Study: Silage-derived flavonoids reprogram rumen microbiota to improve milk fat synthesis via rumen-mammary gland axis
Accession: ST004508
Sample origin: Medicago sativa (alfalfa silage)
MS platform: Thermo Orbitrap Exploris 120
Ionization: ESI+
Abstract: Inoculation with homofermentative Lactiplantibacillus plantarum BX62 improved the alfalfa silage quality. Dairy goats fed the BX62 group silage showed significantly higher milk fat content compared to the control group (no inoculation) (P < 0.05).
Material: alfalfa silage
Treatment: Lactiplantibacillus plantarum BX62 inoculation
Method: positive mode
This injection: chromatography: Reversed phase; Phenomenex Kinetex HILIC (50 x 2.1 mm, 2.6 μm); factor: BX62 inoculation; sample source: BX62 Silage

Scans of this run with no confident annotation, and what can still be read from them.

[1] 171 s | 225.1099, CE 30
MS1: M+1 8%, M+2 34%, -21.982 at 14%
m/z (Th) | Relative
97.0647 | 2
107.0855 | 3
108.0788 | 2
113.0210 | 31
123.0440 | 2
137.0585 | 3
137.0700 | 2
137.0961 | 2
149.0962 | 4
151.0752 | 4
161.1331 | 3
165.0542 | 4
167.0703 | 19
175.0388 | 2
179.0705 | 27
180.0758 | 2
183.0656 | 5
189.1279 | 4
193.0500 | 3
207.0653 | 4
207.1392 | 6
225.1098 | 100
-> By mass alone: 97.0647 C6H9O+. Formula: undetermined. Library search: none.

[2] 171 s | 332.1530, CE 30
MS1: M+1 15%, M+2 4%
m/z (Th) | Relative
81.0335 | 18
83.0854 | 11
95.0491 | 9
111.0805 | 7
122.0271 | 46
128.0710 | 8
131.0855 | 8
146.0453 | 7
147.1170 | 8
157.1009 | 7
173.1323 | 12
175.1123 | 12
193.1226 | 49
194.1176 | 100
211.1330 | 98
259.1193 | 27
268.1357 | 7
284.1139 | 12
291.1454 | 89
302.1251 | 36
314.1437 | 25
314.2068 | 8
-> Losses from the precursor: H2O to 314.1437. By mass alone: 173.1323 C13H17+, 157.1009 C12H13+, 147.1170 C11H15+, 131.0855 C10H11+, 128.0710 C6H10NO2+, 111.0805 C7H11O+, 95.0491 C6H7O+, 83.0854 C6H11+, 81.0335 C5H5O+. Formula: undetermined. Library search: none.

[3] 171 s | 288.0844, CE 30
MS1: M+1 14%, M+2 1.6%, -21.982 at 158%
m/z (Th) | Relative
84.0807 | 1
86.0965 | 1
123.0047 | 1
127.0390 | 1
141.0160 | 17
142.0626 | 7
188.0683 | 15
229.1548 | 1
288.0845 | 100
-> [M+Na]+ of C13H15NO5, probably N-succinyl-phenylalanine, O=C(O)CCC(=O)NC(Cc1ccccc1)C(=O)O. Likely class: Carboxylic acids and derivatives.
Candidates for C13H15NO5 [M+Na]+, with the chance of each: N-succinyl-phenylalanine, O=C(O)CCC(=O)NC(Cc1ccccc1)C(=O)O (0.79); something else (0.21)
Peaks: 84.0807 C5H10N+; 86.0965 C5H12N+; 123.0047 C4H4NaO3+; 127.0390 C6H7O3+; 141.0160 C4H6NaO4+; 142.0626 C8H9NNa+; 188.0683 C9H11NNaO2+; 288.0845 C13H15NNaO5+ (precursor)

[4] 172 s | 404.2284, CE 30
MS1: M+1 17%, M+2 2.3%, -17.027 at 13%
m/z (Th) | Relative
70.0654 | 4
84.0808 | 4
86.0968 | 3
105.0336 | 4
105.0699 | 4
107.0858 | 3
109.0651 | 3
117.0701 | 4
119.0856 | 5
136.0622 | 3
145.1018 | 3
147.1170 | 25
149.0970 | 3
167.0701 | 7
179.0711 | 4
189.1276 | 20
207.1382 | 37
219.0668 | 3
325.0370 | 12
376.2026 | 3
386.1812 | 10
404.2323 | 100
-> Tentative formulas, best first: C19H34NO8+ (score 0.52, explains 70%). Assuming C19H34NO8+: fragment formulas: 207.1382 C13H19O2+, 189.1276 C13H17O+, 179.0711 C10H11O3+, 167.0701 C9H11O3+, 149.0970 C10H13O+, 147.1170 C11H15+, 145.1018 C11H13+, 119.0856 C9H11+, 117.0701 C9H9+, 109.0651 C7H9O+, 107.0858 C8H11+, 105.0699 C8H9+, 105.0336 C7H5O+. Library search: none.

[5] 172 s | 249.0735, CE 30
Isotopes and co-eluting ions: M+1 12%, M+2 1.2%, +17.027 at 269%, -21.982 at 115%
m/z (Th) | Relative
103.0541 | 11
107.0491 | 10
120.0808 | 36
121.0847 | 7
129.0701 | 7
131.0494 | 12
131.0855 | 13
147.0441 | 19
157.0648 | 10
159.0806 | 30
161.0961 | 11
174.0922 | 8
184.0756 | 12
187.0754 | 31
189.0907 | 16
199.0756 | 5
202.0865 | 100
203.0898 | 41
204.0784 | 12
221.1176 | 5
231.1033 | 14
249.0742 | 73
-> By mass alone: 107.0491 C7H7O+, 103.0541 C8H7+. Formula: undetermined. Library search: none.

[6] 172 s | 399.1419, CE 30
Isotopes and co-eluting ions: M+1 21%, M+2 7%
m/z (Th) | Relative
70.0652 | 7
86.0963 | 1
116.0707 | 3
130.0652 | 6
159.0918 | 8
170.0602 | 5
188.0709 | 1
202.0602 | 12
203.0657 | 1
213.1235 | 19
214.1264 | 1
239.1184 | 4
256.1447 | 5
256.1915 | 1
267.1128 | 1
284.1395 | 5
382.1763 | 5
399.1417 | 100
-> By mass alone: 159.0918 C10H11N2+, 130.0652 C9H8N+, 116.0707 C5H10NO2+, 70.0652 C4H8N+. Possible markers: 159.0918 (tryptophan immonium), 130.0652 (indole methylene), 70.0652 (proline immonium). Formula: undetermined. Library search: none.

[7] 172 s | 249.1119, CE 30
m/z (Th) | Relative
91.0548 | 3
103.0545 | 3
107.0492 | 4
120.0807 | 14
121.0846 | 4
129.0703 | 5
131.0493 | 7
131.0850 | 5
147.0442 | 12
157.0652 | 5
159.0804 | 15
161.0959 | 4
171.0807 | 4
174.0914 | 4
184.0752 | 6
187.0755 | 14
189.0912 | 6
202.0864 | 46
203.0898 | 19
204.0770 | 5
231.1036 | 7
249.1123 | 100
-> By mass alone: 131.0850 C10H11+, 129.0703 C10H9+, 120.0807 C8H10N+, 107.0492 C7H7O+, 103.0545 C8H7+, 91.0548 C7H7+. Possible markers: 120.0807 (phenylalanine immonium). Formula: undetermined. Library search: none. The spectrum may be mixed.

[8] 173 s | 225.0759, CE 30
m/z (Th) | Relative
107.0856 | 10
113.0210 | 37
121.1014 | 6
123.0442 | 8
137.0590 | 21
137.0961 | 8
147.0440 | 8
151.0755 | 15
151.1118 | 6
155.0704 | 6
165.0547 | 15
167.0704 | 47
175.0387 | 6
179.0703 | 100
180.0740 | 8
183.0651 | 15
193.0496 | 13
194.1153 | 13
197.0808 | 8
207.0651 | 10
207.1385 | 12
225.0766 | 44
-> Ion C11H13O5+, likely [M+H]+ of C11H12O5; structure open. The spectrum may be mixed.
Peaks: 107.0856 C8H11+; 123.0442 C7H7O2+; 137.0590 C8H9O2+; 137.0961 C9H13O+; 147.0440 C9H7O2+; 151.0755 C9H11O2+; 155.0704 C8H11O3+; 165.0547 C9H9O3+; 167.0704 C9H11O3+; 175.0387 C10H7O3+; 179.0703 C10H11O3+; 183.0651 C9H11O4+; 193.0496 C10H9O4+; 197.0808 C10H13O4+; 207.0651 C11H11O4+; 225.0766 C11H13O5+ (precursor)

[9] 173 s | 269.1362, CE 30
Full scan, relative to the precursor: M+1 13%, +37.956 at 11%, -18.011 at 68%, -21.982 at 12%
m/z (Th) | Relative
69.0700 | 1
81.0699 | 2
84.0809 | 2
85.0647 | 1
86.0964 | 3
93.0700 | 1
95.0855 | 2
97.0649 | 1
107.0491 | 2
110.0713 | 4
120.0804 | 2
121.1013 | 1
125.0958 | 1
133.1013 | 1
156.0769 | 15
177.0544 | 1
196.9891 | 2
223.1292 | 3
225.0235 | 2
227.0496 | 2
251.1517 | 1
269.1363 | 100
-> Tentative formulas, best first: C10H17N6O3+ (score 0.52, explains 73%). The first would be C10H16N6O3 as [M+H]+. Assuming C10H17N6O3+: peaks explained: 156.0769 C6H10N3O2+, 110.0713 C5H8N3+, 97.0649 C6H9O+, 86.0964 C5H12N+, 85.0647 C5H9O+, 84.0809 C5H10N+, 81.0699 C6H9+, 69.0700 C5H9+. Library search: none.

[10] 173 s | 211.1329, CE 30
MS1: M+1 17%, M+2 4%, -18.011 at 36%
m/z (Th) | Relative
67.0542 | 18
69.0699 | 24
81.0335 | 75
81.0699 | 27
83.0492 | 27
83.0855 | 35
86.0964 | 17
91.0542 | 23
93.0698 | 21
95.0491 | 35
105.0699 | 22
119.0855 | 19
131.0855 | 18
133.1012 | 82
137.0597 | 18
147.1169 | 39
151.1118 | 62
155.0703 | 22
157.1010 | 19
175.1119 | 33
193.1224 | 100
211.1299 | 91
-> Losses from the precursor: H2O to 193.1224, 2 H2O to 175.1119, C2H4O2 to 151.1118, CH2O2 + H2O to 147.1169. By mass alone: 155.0703 C8H11O3+, 151.1118 C10H15O+, 147.1169 C11H15+, 133.1012 C10H13+, 119.0855 C9H11+, 105.0699 C8H9+, 95.0491 C6H7O+, 93.0698 C7H9+, 91.0542 C7H7+, 86.0964 C5H12N+, 83.0855 C6H11+, 83.0492 C5H7O+, 81.0699 C6H9+, 81.0335 C5H5O+, 69.0699 C5H9+, 67.0542 C5H7+. Possible markers: 91.0542 (benzyl or tropylium), 86.0964 (leucine or isoleucine immonium). Formula: undetermined. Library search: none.

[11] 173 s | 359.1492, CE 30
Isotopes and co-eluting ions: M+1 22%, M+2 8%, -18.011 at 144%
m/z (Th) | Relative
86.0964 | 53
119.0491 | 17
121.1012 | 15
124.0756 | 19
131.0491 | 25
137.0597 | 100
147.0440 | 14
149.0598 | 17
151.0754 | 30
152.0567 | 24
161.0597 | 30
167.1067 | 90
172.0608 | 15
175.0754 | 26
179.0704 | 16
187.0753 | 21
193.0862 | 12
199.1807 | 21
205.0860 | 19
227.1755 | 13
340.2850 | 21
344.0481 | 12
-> By mass alone: 172.0608 C7H10NO4+, 124.0756 C7H10NO+, 121.1012 C9H13+, 86.0964 C5H12N+. Possible markers: 86.0964 (leucine or isoleucine immonium). Formula: undetermined. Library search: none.

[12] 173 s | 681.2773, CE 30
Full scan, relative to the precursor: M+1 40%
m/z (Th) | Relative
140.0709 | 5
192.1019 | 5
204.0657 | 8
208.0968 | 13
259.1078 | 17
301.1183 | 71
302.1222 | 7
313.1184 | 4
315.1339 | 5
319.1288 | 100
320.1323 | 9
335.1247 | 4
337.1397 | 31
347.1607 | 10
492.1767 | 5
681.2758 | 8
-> Tentative formulas, best first: C34H41N4O11+ (score 0.16, explains 100%). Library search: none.

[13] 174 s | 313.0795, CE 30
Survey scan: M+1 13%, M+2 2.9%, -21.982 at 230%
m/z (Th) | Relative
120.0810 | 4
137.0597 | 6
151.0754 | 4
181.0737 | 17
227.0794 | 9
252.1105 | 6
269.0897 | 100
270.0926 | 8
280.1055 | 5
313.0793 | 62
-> [M+Na]+ of C14H14N2O5; best candidate, uncertain: Malonyltryptophan, O=C(O)CC(=O)NC(Cc1c[nH]c2ccccc12)C(=O)O. Likely class: Carboxylic acids and derivatives.
Candidates for C14H14N2O5 [M+Na]+, with the chance of each: Malonyltryptophan, O=C(O)CC(=O)NC(Cc1c[nH]c2ccccc12)C(=O)O (0.59); something else (0.41)
Peaks: 120.0810 C8H10N+; 137.0597 C8H9O2+; 151.0754 C9H11O2+; 181.0737 C10H10N2Na+; 227.0794 C11H12N2NaO2+; 269.0897 C13H14N2NaO3+; 313.0793 C14H14N2NaO5+ (precursor)

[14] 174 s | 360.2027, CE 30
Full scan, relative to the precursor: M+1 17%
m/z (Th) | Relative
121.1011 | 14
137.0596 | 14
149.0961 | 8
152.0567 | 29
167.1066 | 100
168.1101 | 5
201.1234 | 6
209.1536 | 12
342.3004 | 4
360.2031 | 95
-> By mass alone: 149.0961 C10H13O+, 121.1011 C9H13+. Tentative formulas, best first: C17H30NO7+ (score 0.29, explains 71%). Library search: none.

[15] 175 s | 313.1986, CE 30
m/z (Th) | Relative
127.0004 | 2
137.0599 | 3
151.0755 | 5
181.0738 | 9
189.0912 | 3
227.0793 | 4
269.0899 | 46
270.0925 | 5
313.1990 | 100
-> Formula: undetermined. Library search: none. The spectrum may be mixed.

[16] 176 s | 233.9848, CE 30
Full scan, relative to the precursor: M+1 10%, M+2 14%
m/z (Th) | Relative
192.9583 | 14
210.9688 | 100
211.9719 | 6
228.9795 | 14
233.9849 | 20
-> Reads as inorganic or metal-containing ion.

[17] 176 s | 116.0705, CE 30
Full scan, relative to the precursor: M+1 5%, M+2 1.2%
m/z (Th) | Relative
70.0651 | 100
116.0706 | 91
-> [M+H]+ of C5H9NO2; best candidate, uncertain: Proline, O=C(O)C1CCCN1. Likely class: Carboxylic acids and derivatives.
Candidates for C5H9NO2 [M+H]+, with the chance of each: Proline, O=C(O)C1CCCN1 (0.54); something else (0.46)
Peaks: 70.0651 C4H8N+; 116.0706 C5H10NO2+ (precursor)

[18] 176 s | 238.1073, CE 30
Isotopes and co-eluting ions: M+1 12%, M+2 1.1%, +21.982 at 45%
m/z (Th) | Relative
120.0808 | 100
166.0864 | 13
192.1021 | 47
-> [M+H]+ of C12H15NO4; best candidate, uncertain: N-lactoyl-phenylalanine, CC(O)C(=O)NC(Cc1ccccc1)C(=O)O. Likely class: Carboxylic acids and derivatives.
Candidates for C12H15NO4 [M+H]+, with the chance of each: N-lactoyl-phenylalanine, CC(O)C(=O)NC(Cc1ccccc1)C(=O)O (0.60); 3-hydroxypropionyl phenylalanine, O=C(CCO)NC(Cc1ccccc1)C(=O)O (0.07); something else (0.33)
Peaks: 120.0808 C8H10N+; 166.0864 C9H12NO2+; 192.1021 C11H14NO2+

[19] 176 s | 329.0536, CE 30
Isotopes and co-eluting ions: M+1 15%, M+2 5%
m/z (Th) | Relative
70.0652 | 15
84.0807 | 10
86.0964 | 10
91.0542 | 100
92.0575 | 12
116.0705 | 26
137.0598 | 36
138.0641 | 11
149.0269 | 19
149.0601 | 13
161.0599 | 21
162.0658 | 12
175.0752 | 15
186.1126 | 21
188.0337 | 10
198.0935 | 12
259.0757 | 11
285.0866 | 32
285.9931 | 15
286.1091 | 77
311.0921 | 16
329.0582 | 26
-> [M+K]+ of C14H14N2O5; best candidate, uncertain: Malonyltryptophan, O=C(O)CC(=O)NC(Cc1c[nH]c2ccccc12)C(=O)O. Likely class: Carboxylic acids and derivatives. Another ion of the same compound would help confirm this.
Peaks: 70.0652 C4H8N+; 84.0807 C5H10N+; 91.0542 C7H7+; 116.0705 C5H10NO2+; 137.0598 C8H9O2+; 149.0601 C9H9O2+; 161.0599 C10H9O2+; 175.0752 C11H11O2+; 188.0337 C10H6NO3+

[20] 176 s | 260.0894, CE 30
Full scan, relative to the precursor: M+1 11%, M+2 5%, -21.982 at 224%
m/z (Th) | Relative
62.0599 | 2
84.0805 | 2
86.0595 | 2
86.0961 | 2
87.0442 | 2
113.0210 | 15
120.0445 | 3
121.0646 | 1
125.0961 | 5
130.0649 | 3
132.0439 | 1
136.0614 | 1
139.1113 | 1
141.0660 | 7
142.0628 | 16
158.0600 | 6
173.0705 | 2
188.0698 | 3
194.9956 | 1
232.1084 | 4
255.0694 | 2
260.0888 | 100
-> [M+Na]+ of C12H15NO4; best candidate, uncertain: N-lactoyl-phenylalanine, CC(O)C(=O)NC(Cc1ccccc1)C(=O)O. Likely class: Carboxylic acids and derivatives. Another ion of the same compound would help confirm this.
Peaks: 62.0599 C2H8NO+; 84.0805 C5H10N+; 86.0595 C4H8NO+; 86.0961 C5H12N+; 87.0442 C4H7O2+; 113.0210 C3H6NaO3+; 120.0445 C7H6NO+; 121.0646 C8H9O+; 125.0961 C8H13O+; 130.0649 C9H8N+; 132.0439 C8H6NO+; 136.0614 C4H10NO4+; 139.1113 C9H15O+; 142.0628 C8H9NNa+; 158.0600 C10H8NO+; 188.0698 C11H10NO2+; 260.0888 C12H15NNaO4+ (precursor)

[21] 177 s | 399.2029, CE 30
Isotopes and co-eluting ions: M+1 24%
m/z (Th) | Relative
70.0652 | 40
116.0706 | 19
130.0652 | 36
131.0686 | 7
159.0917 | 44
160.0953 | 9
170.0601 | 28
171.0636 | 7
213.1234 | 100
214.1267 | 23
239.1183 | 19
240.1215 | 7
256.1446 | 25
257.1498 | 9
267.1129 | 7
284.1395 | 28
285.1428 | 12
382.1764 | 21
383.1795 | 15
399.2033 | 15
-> [M+H]+ of C21H26N4O4; probably NC(Cc1c[nH]c2ccccc12)C(=O)N1CCCC1C(=O)N1CCCC1C(=O)O or a near isomer. Likely class: Polypeptides.
Candidates for C21H26N4O4 [M+H]+, with the chance of each: NC(Cc1c[nH]c2ccccc12)C(=O)N1CCCC1C(=O)N1CCCC1C(=O)O (0.75); something else (0.25)
Peaks: 70.0652 C4H8N+; 116.0706 C5H10NO2+; 130.0652 C9H8N+; 159.0917 C10H11N2+; 170.0601 C11H8NO+; 213.1234 C10H17N2O3+; 239.1183 C15H15N2O+; 256.1446 C15H18N3O+; 267.1129 C16H15N2O2+; 284.1395 C16H18N3O2+; 382.1764 C21H24N3O4+; 399.2033 C21H27N4O4+ (precursor)

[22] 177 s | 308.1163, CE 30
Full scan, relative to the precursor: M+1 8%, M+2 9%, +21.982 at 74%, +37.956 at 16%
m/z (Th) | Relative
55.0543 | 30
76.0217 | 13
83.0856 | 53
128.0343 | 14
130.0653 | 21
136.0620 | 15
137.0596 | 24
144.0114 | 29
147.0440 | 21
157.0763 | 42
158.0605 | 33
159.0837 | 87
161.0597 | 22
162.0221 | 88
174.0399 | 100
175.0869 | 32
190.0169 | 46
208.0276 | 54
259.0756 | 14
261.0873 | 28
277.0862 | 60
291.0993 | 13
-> By mass alone: 174.0399 C6H8NO5+, 157.0763 C10H9N2+, 136.0620 C5H6N5+, 130.0653 C9H8N+, 128.0343 C5H6NO3+, 83.0856 C6H11+, 55.0543 C4H7+. Possible markers: 130.0653 (indole methylene). Tentative formulas, best first: C12H22NO6S+ (score 0.30, explains 73%). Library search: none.
